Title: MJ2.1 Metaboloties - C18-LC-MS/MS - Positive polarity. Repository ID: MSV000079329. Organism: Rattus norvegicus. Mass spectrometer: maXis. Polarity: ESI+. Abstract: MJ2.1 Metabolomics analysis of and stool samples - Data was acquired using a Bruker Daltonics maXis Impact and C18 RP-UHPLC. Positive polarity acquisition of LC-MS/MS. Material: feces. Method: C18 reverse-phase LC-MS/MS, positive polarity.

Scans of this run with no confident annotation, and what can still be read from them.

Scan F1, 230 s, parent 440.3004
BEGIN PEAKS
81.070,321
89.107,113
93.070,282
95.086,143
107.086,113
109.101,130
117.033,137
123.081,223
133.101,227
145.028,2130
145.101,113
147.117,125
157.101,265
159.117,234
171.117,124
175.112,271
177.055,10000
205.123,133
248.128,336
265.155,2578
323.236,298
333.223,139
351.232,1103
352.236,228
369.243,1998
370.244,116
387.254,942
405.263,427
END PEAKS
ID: C24H42NO6+; most likely C24H38O6 as [M+NH4]+. No structure assigned. A better scan would help confirm this.
Annotated peaks: 405.263: C24H37O5+ loss of H2O + NH3 | 387.254: C24H35O4+ loss of 2 H2O + NH3 | 369.243: C24H33O3+ loss of H9NO3 | 351.232: C24H31O2+ loss of H11NO4 | 177.055: C10H9O3+ | 145.028: C9H5O2+

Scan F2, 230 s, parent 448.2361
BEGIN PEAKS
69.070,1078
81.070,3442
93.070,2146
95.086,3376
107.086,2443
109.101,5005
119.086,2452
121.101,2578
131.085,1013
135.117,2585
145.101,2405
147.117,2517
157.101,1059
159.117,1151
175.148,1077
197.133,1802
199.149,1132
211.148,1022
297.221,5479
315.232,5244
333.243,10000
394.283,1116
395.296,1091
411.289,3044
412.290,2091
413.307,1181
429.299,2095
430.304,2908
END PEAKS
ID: C21H38NO7S+; most likely C21H34O7S as [M+NH4]+. No structure assigned. Class: Steroids and steroid derivatives.
Ranked candidates for C21H34O7S [M+NH4]+: ptilosteroid C, C=CC1CC(O)C2C3CCC4C(O)C(O)C(OS(=O)(=O)O)CC4(C)C3CCC12C (0.13) | not listed (0.87)
Annotated peaks: 211.148: C16H19+ | 199.149: C15H19+ | 197.133: C15H17+ | 175.148: C13H19+ | 159.117: C12H15+ | 157.101: C12H13+ | 147.117: C11H15+ | 145.101: C11H13+ | 135.117: C10H15+ | 131.085: C10H11+ | 121.101: C9H13+ | 119.086: C9H11+ | 109.101: C8H13+ | 107.086: C8H11+ | 95.086: C7H11+ | 93.070: C7H9+ | 81.070: C6H9+ | 69.070: C5H9+

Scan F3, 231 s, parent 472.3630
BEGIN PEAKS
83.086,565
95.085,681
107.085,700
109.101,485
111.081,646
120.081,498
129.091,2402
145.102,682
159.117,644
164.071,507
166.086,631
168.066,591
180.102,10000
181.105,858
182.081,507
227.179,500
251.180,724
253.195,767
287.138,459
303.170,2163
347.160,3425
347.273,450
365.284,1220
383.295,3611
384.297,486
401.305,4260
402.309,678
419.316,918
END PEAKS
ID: Ion formula probably C26H50NO6+.
Annotated peaks: 419.316: C26H43O4+ loss of 2 H2O + NH3 | 401.305: C26H41O3+ loss of H9NO3 | 383.295: C26H39O2+ loss of H11NO4 | 253.195: C19H25+ | 251.180: C19H23+ | 227.179: C17H23+ | 182.081: C9H12NO3+ | 180.102: C10H14NO2+ | 168.066: C8H10NO3+ | 166.086: C9H12NO2+ | 164.071: C9H10NO2+ | 159.117: C12H15+ | 145.102: C11H13+ | 129.091: C7H13O2+ | 111.081: C7H11O+ | 109.101: C8H13+ | 107.085: C8H11+ | 95.085: C7H11+ | 83.086: C6H11+

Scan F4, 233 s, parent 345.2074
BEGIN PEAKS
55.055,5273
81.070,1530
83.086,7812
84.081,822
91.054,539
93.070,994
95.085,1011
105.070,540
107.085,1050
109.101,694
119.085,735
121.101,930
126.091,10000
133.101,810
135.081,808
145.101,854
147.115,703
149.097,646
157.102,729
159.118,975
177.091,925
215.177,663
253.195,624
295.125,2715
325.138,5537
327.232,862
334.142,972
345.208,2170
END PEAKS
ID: Fragments with one fitting formula: 159.118 C12H15+, 157.102 C12H13+, 149.097 C10H13O+, 145.101 C11H13+, 135.081 C9H11O+, 133.101 C10H13+, 126.091 C7H12NO+, 121.101 C9H13+, 119.085 C9H11+, 109.101 C8H13+, 107.085 C8H11+, 105.070 C8H9+, 95.085 C7H11+, 93.070 C7H9+, 91.054 C7H7+, 84.081 C5H10N+, 83.086 C6H11+, 81.070 C6H9+, 55.055 C4H7+.

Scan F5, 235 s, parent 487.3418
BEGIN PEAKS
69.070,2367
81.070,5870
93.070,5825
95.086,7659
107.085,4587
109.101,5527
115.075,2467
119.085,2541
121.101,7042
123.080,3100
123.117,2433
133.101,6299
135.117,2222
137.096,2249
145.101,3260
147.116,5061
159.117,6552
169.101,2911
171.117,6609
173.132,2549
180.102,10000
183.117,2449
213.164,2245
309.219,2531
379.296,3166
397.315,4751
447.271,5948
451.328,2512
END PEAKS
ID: C30H47O5+; most likely C30H46O5 as [M+H]+. No structure assigned.
Ranked candidates for C30H46O5 [M+H]+: CC1CC2OC3(OC(C)(C)C2O)C1C1(C)CCC24CC25CCC(=O)C(C)(C)C5CCC4C1(C)C3O (0.07) | CC1C2OC(C)(C)C(O)C2(O)OC2CC3(C)C4=CCC5C(C)(C)C(O)CCC56CC46CCC3(C)C21 (0.04) | 11-Anhydro-16-oxoalisol A, CC(CC(O)C(O)C(C)(C)O)C1=C2C=CC3C4(C)CCC(=O)C(C)(C)C4CCC3(C)C2(C)CC1=O (0.03) | not listed (0.86)
Annotated peaks: 213.164: C16H21+ | 183.117: C14H15+ | 173.132: C13H17+ | 171.117: C13H15+ | 169.101: C13H13+ | 159.117: C12H15+ | 147.116: C11H15+ | 145.101: C11H13+ | 137.096: C9H13O+ | 135.117: C10H15+ | 133.101: C10H13+ | 123.117: C9H15+ | 123.080: C8H11O+ | 121.101: C9H13+ | 119.085: C9H11+ | 115.075: C6H11O2+ | 109.101: C8H13+ | 107.085: C8H11+ | 95.086: C7H11+ | 93.070: C7H9+ | 81.070: C6H9+ | 69.070: C5H9+

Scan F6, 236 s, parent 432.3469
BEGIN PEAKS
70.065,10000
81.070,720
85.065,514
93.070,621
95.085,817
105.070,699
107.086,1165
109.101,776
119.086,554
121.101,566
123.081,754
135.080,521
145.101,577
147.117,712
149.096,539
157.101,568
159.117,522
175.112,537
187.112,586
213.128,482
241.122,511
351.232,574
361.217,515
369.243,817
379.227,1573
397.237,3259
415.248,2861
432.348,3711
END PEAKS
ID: Ion formula probably C27H46NO3+.
Annotated peaks: 432.348: C27H46NO3+ (precursor) | 213.128: C15H17O+ | 187.112: C13H15O+ | 175.112: C12H15O+ | 159.117: C12H15+ | 157.101: C12H13+ | 149.096: C10H13O+ | 147.117: C11H15+ | 145.101: C11H13+ | 135.080: C9H11O+ | 123.081: C8H11O+ | 121.101: C9H13+ | 119.086: C9H11+ | 109.101: C8H13+ | 107.086: C8H11+ | 105.070: C8H9+ | 95.085: C7H11+ | 93.070: C7H9+ | 85.065: C5H9O+ | 81.070: C6H9+ | 70.065: C4H8N+

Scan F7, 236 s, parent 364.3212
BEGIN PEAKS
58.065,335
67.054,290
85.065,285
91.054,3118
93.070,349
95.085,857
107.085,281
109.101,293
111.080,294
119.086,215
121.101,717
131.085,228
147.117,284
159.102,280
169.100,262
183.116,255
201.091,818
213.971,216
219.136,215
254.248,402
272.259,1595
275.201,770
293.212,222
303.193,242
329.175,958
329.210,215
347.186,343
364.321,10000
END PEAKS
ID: C23H42NO2+; most likely C23H42NO2 as [M]+. No structure assigned.
Ranked candidates for C23H42NO2 [M]+: benzoxonium chloride, CCCCCCCCCCCC[N+](CCO)(CCO)Cc1ccccc1 (0.20) | C[N+](C)(CCCCCCCCCCCCC(O)CO)Cc1ccccc1 (in silico) (0.11) | not listed (0.69)
Annotated peaks: 364.321: C23H42NO2+ (precursor) | 272.259: C16H34NO2+ loss of C7H8 | 254.248: C16H32NO+ loss of C7H10O | 183.116: C14H15+ loss of C9H27NO2 | 169.100: C13H13+ loss of C10H29NO2 | 147.117: C11H15+ | 131.085: C10H11+ | 121.101: C9H13+ | 119.086: C9H11+ | 111.080: C7H11O+ | 109.101: C8H13+ | 107.085: C8H11+ | 95.085: C7H11+ | 93.070: C7H9+ | 91.054: C7H7+ | 85.065: C5H9O+ | 67.054: C5H7+ | 58.065: C3H8N+

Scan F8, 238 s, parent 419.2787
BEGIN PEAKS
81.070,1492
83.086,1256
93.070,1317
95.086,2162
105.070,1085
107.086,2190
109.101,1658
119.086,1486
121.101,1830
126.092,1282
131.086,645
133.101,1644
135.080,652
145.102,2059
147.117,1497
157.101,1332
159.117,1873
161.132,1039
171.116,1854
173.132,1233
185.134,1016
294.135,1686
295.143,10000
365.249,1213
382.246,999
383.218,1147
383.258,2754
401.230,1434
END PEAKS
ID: Ion formula probably C25H39O5+.
Annotated peaks: 383.258: C25H35O3+ loss of 2 H2O | 365.249: C25H33O2+ loss of 3 H2O | 173.132: C13H17+ | 161.132: C12H17+ | 159.117: C12H15+ | 157.101: C12H13+ | 147.117: C11H15+ | 145.102: C11H13+ | 135.080: C9H11O+ | 133.101: C10H13+ | 131.086: C10H11+ | 121.101: C9H13+ | 119.086: C9H11+ | 109.101: C8H13+ | 107.086: C8H11+ | 105.070: C8H9+ | 95.086: C7H11+ | 93.070: C7H9+ | 83.086: C6H11+ | 81.070: C6H9+

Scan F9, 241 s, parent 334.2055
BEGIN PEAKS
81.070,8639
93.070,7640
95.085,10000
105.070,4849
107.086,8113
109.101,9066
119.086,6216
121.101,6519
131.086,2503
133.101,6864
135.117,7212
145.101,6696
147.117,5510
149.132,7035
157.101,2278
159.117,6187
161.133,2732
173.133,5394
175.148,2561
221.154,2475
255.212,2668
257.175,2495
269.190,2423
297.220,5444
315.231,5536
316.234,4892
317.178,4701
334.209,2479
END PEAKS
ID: Fragments with one fitting formula: 173.133 C13H17+, 161.133 C12H17+, 159.117 C12H15+, 157.101 C12H13+, 149.132 C11H17+, 147.117 C11H15+, 145.101 C11H13+, 135.117 C10H15+, 133.101 C10H13+, 131.086 C10H11+, 121.101 C9H13+, 119.086 C9H11+, 109.101 C8H13+, 107.086 C8H11+, 105.070 C8H9+, 95.085 C7H11+, 93.070 C7H9+, 81.070 C6H9+. Candidate ion formulas, none certain: C19H29ClN3+ (score 0.26, explains 91%); C16H32NO4S+ (score 0.11, explains 86%).

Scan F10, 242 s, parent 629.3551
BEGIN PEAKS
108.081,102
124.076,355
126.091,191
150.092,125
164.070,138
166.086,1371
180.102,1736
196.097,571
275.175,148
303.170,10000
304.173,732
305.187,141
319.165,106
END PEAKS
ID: Ion formula probably C33H49N4O8+. This ion alone may not settle the call.
Annotated peaks: 303.170: C17H23N2O3+ | 196.097: C10H14NO3+ | 180.102: C10H14NO2+ | 166.086: C9H12NO2+

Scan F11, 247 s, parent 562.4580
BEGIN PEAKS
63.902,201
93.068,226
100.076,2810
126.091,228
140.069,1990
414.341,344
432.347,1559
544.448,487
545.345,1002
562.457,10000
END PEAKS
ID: Likely N-acetyl-spermidine-CDCA, CC(=O)NCCCCNCCCNC(=O)CCC(C)C1CCC2C3C(O)CC4CC(O)CCC4(C)C3CCC12C or a close isomer (C33H59N3O4, [M+H]+). Class: Steroids and steroid derivatives.
Ranked candidates for C33H59N3O4 [M+H]+: CC(=O)NCCCCNCCCNC(=O)CCC(C)C1CCC2C3CC(O)C4CC(O)CCC4(C)C3CCC12C (0.19) | CC(=O)NCCCCNCCCNC(=O)CCC(C)C1CCC2C3CCC4CC(O)CCC4(C)C3CC(O)C12C (0.16) | N-acetyl-spermidine-CDCA, CC(=O)NCCCCNCCCNC(=O)CCC(C)C1CCC2C3C(O)CC4CC(O)CCC4(C)C3CCC12C (0.09) | not listed (0.56)
Annotated peaks: 562.457: C33H60N3O4+ (precursor) | 544.448: C33H58N3O3+ loss of H2O | 432.347: C27H46NO3+ loss of C6H14N2O | 126.091: C7H12NO+ | 100.076: C5H10NO+

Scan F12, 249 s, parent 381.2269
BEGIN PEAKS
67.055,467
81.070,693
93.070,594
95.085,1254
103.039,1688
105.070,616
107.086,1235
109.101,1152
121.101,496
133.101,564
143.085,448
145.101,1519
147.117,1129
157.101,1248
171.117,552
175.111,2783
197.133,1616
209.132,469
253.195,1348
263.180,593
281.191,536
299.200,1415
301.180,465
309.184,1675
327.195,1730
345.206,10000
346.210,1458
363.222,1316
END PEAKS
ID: C21H33O6+; most likely C21H32O6 as [M+H]+. No structure assigned. Class: Steroids and steroid derivatives.
Annotated peaks: 345.206: C21H29O4+ loss of 2 H2O | 327.195: C21H27O3+ loss of 3 H2O | 309.184: C21H25O2+ loss of H8O4 | 301.180: C19H25O3+ loss of C2H8O3 | 299.200: C20H27O2+ loss of CH6O4 | 281.191: C20H25O+ loss of CH8O5 | 263.180: C20H23+ loss of CH10O6 | 253.195: C19H25+ loss of C2H8O6 | 209.132: C16H17+ loss of C5H16O6 | 197.133: C15H17+ loss of C6H16O6 | 175.111: C12H15O+ | 171.117: C13H15+ | 157.101: C12H13+ | 147.117: C11H15+ | 145.101: C11H13+ | 143.085: C11H11+ | 133.101: C10H13+ | 121.101: C9H13+ | 109.101: C8H13+ | 107.086: C8H11+ | 105.070: C8H9+ | 103.039: C4H7O3+ | 95.085: C7H11+ | 93.070: C7H9+ | 81.070: C6H9+ | 67.055: C5H7+

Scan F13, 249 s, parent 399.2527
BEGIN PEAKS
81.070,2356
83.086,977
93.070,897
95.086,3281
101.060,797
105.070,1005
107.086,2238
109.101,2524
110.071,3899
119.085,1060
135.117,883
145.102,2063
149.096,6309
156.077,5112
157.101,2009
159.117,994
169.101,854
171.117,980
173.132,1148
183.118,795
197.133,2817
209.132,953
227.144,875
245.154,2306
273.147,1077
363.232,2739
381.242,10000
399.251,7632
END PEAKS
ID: Ion formula probably C25H35O4+.
Annotated peaks: 399.251: C25H35O4+ (precursor) | 381.242: C25H33O3+ loss of H2O | 363.232: C25H31O2+ loss of 2 H2O | 273.147: C17H21O3+ loss of C8H14O | 245.154: C16H21O2+ loss of C9H14O2 | 227.144: C16H19O+ loss of C9H16O3 | 209.132: C16H17+ loss of C9H18O4 | 197.133: C15H17+ | 183.118: C14H15+ | 173.132: C13H17+ | 171.117: C13H15+ | 169.101: C13H13+ | 159.117: C12H15+ | 157.101: C12H13+ | 149.096: C10H13O+ | 145.102: C11H13+ | 135.117: C10H15+ | 119.085: C9H11+ | 109.101: C8H13+ | 107.086: C8H11+ | 105.070: C8H9+ | 101.060: C5H9O2+ | 95.086: C7H11+ | 93.070: C7H9+ | 83.086: C6H11+ | 81.070: C6H9+

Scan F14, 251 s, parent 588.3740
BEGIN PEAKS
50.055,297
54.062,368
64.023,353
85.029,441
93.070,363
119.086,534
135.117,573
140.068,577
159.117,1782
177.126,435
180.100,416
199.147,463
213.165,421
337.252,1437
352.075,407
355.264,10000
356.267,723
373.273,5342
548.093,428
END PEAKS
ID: Ion formula probably C30H54NO10+. Some main peaks are unassigned, so the spectrum may be mixed.

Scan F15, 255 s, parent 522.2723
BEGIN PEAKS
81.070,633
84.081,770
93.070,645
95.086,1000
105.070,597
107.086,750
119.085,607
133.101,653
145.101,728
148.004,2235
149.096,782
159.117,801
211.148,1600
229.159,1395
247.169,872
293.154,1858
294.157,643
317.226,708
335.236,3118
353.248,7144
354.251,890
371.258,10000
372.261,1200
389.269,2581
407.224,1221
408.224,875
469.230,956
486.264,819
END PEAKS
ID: The ion is C24H44NO9S+.
